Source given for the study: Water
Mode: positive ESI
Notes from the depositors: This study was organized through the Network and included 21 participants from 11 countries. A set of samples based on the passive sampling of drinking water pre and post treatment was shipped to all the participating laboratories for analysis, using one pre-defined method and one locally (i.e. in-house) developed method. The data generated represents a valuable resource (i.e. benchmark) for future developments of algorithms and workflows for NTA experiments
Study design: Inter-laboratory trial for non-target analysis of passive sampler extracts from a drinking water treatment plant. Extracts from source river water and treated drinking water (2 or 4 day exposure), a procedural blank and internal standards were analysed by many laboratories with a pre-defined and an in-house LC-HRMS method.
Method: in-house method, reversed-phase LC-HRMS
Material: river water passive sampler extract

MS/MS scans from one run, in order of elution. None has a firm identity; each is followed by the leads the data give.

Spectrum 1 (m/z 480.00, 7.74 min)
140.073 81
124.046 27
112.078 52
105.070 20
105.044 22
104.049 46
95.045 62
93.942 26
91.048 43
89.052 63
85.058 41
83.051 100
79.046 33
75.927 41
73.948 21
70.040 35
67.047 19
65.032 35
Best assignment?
Reads as inorganic or metal-containing ion. A better scan would help confirm this.

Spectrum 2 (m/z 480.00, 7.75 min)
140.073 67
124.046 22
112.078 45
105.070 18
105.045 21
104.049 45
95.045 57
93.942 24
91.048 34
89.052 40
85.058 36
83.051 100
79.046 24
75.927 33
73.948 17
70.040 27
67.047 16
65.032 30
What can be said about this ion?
Reads as inorganic or metal-containing ion. A better scan would help confirm this.

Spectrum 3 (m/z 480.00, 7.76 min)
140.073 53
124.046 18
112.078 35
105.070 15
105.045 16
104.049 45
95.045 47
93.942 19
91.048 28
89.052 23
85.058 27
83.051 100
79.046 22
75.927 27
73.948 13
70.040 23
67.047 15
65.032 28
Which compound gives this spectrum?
Reads as inorganic or metal-containing ion. A better scan would help confirm this.
